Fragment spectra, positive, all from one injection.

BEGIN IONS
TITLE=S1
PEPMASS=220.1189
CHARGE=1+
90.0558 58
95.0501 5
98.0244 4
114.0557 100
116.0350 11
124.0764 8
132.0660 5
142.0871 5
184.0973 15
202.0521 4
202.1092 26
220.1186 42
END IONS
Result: [M+H]+ of C9H17NO5, probably pantothenic acid, CC(C)(CO)C(O)C(=O)NCCC(=O)O. Estimated probability 0.77. Elutes at 1.2 min.
Ranked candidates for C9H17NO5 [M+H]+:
  pantothenic acid, CC(C)(CO)C(O)C(=O)NCCC(=O)O: 0.77
  3-[(2,5-dihydroxy-4-methylpentanoyl)amino]propanoic acid, CC(CO)CC(O)C(=O)NCCC(=O)O: 0.05
  none of these: 0.18
Peaks:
  m/z 220.1186 C9H18NO5+ (precursor)
  m/z 202.1092 C9H16NO4+
  m/z 184.0973 C9H14NO3+
  m/z 142.0871 C7H12NO2+
  m/z 132.0660 C5H10NO3+
  m/z 124.0764 C7H10NO+
  m/z 116.0350 C4H6NO3+ (piece *C(=O)NCCC(=O)O)
  m/z 114.0557 C5H8NO2+
  m/z 98.0244 C4H4NO2+
  m/z 95.0501 C6H7O+
  m/z 90.0558 C3H8NO2+

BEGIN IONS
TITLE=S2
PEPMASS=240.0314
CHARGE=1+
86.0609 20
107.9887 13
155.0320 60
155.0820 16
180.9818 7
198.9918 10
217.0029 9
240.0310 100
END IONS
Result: Mass differences fit C5H8O4 to 107.9887. Low-mass fragments fit 86.0609 C4H8NO+. Elutes at 0.7 min.

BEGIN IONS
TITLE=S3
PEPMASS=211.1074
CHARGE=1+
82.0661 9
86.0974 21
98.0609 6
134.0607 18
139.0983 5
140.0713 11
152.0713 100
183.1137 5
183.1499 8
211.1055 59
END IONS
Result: Low-mass fragments fit 152.0713 C8H10NO2+, 140.0713 C7H10NO2+, 98.0609 C5H8NO+, 86.0974 C5H12N+, 82.0661 C5H8N+. Commonly read as 86.0974 (leucine or isoleucine immonium), though other structures fit. Elutes at 0.5 min.

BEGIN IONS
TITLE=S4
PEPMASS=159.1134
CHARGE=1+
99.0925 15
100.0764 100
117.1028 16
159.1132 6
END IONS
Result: [M+H]+ of C7H14N2O2, probably N-(3-acetamidopropyl)acetamide, CC(=O)NCCCNC(C)=O. Class: Carboxylic acids and derivatives. Estimated probability 0.72. Elutes at 0.7 min.
Ranked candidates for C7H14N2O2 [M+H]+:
  N-(3-acetamidopropyl)acetamide, CC(=O)NCCCNC(C)=O: 0.72
  none of these: 0.28
Peaks:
  m/z 159.1132 C7H15N2O2+ (precursor)
  m/z 117.1028 C5H13N2O+
  m/z 100.0764 C5H10NO+ (piece *CCCNC(C)=O)
  m/z 99.0925 C5H11N2+

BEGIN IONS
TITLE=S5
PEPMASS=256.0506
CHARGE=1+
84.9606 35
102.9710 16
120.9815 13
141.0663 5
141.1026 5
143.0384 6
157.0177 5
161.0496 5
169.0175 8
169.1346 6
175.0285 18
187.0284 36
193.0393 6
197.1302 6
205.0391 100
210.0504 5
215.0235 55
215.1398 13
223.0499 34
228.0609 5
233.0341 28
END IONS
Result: Reads as metal adduct ion. Estimated probability 0.74. Elutes at 1.4 min.

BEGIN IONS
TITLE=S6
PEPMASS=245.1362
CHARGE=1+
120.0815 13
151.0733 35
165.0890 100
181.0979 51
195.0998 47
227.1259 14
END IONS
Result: Best ion formula, uncertain: C8H17N6O3+. Estimated probability 0.69. Elutes at 1.3 min.
Ranked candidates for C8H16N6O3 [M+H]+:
  COCN(COC)c1nc(N)nc(NCO)n1: 0.26
  COCNc1nc(NCO)nc(NCOC)n1: 0.24
  none of these: 0.50
Peaks:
  m/z 227.1259 C8H15N6O2+
  m/z 195.0998 C7H11N6O+
  m/z 165.0890 C6H9N6+

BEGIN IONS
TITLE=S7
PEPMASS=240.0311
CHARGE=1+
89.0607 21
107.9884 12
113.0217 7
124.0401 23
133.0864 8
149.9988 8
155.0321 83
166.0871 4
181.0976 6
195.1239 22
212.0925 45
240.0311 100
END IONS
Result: C8H11NNaO4S+; most likely C8H11NO4S as [M+Na]+. No structure assigned. This scan alone may not settle the call. Estimated probability 0.84. Elutes at 1.2 min.
Peaks:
  m/z 240.0311 C8H11NNaO4S+ (precursor)
  m/z 155.0321 C5H8NaO4+
  m/z 149.9988 C5H5NNaOS+
  m/z 124.0401 C6H6NO2+
  m/z 113.0217 C3H6NaO3+
  m/z 107.9884 C3H3NNaS+
  m/z 89.0607 C4H9O2+

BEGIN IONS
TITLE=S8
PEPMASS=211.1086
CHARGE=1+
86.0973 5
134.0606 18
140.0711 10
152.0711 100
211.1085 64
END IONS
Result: Tentatively CC(=O)NCc1c(CO)cnc(C)c1O (C10H14N2O3, [M+H]+). Estimated probability 0.60. Elutes at 0.8 min.
Ranked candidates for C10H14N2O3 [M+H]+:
  CC(=O)NCc1c(CO)cnc(C)c1O: 0.60
  CC(=O)NCc1c(C)cc(C)n(O)c1=O: 0.04
  none of these: 0.36
Peaks:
  m/z 211.1085 C10H15N2O3+ (precursor)
  m/z 152.0711 C8H10NO2+
  m/z 140.0711 C7H10NO2+
  m/z 134.0606 C8H8NO+
  m/z 86.0973 C5H12N+

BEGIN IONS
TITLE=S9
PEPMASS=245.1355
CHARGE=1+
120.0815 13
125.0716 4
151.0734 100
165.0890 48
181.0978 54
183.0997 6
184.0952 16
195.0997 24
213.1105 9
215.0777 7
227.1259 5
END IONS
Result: Best ion formula, uncertain: C8H17N6O3+. Estimated probability 0.69. Elutes at 1.2 min.
Ranked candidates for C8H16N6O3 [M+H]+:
  COCN(COC)c1nc(N)nc(NCO)n1: 0.26
  COCNc1nc(NCO)nc(NCOC)n1: 0.24
  none of these: 0.50
Peaks:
  m/z 227.1259 C8H15N6O2+
  m/z 213.1105 C7H13N6O2+
  m/z 195.0997 C7H11N6O+
  m/z 165.0890 C6H9N6+
  m/z 125.0716 C6H9N2O+

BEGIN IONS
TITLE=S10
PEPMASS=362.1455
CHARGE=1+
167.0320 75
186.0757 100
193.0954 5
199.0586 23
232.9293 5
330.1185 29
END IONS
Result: C14H21N5NaO5+; most likely C14H21N5O5 as [M+Na]+. No structure assigned. This ion alone may not settle the call. Estimated probability 0.85. Elutes at 1.2 min.
Peaks:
  m/z 330.1185 C13H17N5NaO4+
  m/z 199.0586 C7H12NaO5+
  m/z 193.0954 C8H14N2NaO2+
  m/z 167.0320 C6H8NaO4+

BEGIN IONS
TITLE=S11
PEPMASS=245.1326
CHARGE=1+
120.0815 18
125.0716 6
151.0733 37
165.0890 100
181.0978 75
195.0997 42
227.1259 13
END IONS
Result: Low-mass fragments fit 125.0716 C6H9N2O+. Elutes at 1.4 min.

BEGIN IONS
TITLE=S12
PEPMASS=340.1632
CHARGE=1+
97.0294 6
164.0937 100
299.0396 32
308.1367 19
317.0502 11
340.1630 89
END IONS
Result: C14H22N5O5+; most likely C14H21N5O5 as [M+H]+. No structure assigned. Estimated probability 0.90. Elutes at 0.5 min.
Peaks:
  m/z 340.1630 C14H22N5O5+ (precursor)
  m/z 308.1367 C13H18N5O4+
  m/z 164.0937 C7H10N5+
  m/z 97.0294 C5H5O2+

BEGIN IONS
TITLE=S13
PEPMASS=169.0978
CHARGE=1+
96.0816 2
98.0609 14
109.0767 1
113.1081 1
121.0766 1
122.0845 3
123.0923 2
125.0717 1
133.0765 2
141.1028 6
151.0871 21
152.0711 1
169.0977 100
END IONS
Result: Tentatively Cyclo(-Ala-Pro), CC1N=C(O)C2CCCN2C1=O (C8H12N2O2, [M+H]+). Estimated probability 0.61. Elutes at 1.0 min.
Ranked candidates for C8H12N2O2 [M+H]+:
  Cyclo(-Ala-Pro), CC1N=C(O)C2CCCN2C1=O: 0.61
  3-[2-[[(Z)-3-oxoprop-1-enyl]amino]ethylamino]prop-2-enal, O=CC=CNCCNC=CC=O: 0.05
  none of these: 0.34
Peaks:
  m/z 169.0977 C8H13N2O2+ (precursor)
  m/z 152.0711 C8H10NO2+
  m/z 151.0871 C8H11N2O+
  m/z 141.1028 C7H13N2O+
  m/z 133.0765 C8H9N2+
  m/z 125.0717 C6H9N2O+
  m/z 123.0923 C7H11N2+
  m/z 122.0845 C7H10N2+•
  m/z 121.0766 C7H9N2+
  m/z 113.1081 C6H13N2+
  m/z 109.0767 C6H9N2+
  m/z 98.0609 C5H8NO+
  m/z 96.0816 C6H10N+

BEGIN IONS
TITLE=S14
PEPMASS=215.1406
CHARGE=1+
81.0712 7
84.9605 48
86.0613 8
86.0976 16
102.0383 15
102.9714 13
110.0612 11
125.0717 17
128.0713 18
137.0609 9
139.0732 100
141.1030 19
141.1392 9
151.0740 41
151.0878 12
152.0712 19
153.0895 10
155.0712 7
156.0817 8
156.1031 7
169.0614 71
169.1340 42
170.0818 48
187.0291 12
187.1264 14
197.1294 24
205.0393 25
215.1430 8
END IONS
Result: Ion formula C10H19N2O3+; adduct and structure open. This scan alone may not settle the call. Elutes at 1.2 min.

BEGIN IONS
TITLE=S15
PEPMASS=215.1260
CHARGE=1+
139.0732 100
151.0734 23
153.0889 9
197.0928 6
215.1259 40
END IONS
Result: Tentatively 2-N,4-N-bis(methoxymethyl)-1,3,5-triazine-2,4,6-triamine, COCNc1nc(N)nc(NCOC)n1 or a related isomer (C7H14N6O2, [M+H]+). Estimated probability 0.51. Elutes at 1.0 min.
Ranked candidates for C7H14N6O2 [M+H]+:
  2-N,2-N-bis(methoxymethyl)-1,3,5-triazine-2,4,6-triamine, COCN(COC)c1nc(N)nc(N)n1: 0.30
  2-N,4-N-bis(methoxymethyl)-1,3,5-triazine-2,4,6-triamine, COCNc1nc(N)nc(NCOC)n1: 0.30
  none of these: 0.40

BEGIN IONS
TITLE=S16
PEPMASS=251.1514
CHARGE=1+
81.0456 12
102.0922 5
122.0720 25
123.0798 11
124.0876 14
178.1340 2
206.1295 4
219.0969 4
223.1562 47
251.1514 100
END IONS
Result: C12H19N4O2+; most likely C12H18N4O2 as [M+H]+. No structure assigned. Estimated probability 0.74. Elutes at 1.0 min.
Ranked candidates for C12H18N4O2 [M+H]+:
  CC(=CCCO)N(C=O)Cc1cnc(C)nc1N: 0.19
  CCC(=O)C(C)N(C=O)Cc1cnc(C)nc1N (in silico): 0.09
  none of these: 0.72
Peaks:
  m/z 251.1514 C12H19N4O2+ (precursor)
  m/z 223.1562 C11H19N4O+
  m/z 206.1295 C11H16N3O+
  m/z 178.1340 C10H16N3+
  m/z 124.0876 C6H10N3+
  m/z 123.0798 C6H9N3+•
  m/z 122.0720 C6H8N3+
  m/z 102.0922 C5H12NO+
  m/z 81.0456 C4H5N2+

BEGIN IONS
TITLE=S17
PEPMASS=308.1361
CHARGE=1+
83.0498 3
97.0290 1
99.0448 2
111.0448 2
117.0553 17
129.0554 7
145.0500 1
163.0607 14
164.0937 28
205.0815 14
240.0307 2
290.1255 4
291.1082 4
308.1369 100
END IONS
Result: Mass differences fit H2O to 290.1255. Low-mass fragments fit 164.0937 C7H10N5+, 129.0554 C6H9O3+, 117.0553 C5H9O3+, 111.0448 C6H7O2+, 99.0448 C5H7O2+, 83.0498 C5H7O+. Elutes at 1.1 min.

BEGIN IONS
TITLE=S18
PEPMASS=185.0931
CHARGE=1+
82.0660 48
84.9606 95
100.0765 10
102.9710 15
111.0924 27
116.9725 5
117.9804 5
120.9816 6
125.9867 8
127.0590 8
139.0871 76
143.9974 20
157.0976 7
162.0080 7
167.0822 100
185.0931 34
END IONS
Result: C8H13N2O3+; most likely C8H12N2O3 as [M+H]+. No structure assigned. Estimated probability 0.79. Elutes at 0.9 min.
Ranked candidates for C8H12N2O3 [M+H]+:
  5-(2-oxo-1H-imidazol-3-yl)pentanoic acid, O=C(O)CCCCn1cc[nH]c1=O: 0.29
  none of these: 0.71
Peaks:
  m/z 185.0931 C8H13N2O3+ (precursor)
  m/z 167.0822 C8H11N2O2+
  m/z 157.0976 C7H13N2O2+
  m/z 139.0871 C7H11N2O+
  m/z 111.0924 C6H11N2+
  m/z 100.0765 C5H10NO+
  m/z 82.0660 C5H8N+

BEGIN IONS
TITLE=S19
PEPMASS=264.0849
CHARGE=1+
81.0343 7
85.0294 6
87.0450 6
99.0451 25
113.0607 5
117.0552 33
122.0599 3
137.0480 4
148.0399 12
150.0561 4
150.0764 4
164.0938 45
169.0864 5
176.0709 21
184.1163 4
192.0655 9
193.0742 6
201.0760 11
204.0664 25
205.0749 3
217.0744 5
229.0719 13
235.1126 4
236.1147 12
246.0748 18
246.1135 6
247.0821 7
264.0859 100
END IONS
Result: Mass differences fit H2O to 246.0748. Low-mass fragments fit 164.0938 C7H10N5+, 117.0552 C5H9O3+, 113.0607 C6H9O2+, 99.0451 C5H7O2+, 87.0450 C4H7O2+, 85.0294 C4H5O2+, 81.0343 C5H5O+. Elutes at 1.5 min.

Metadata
Source: Epicoccum nigrum
Acquired on: Q Exactive
Preparation in this study: Crude extracts of 1 L cultures grown for 1 week; analysed on a Q Exactive mass spectrometer.
Material: crude extract of culture
Setting: dark
Time: 1 week
Strain: cf0051
Project: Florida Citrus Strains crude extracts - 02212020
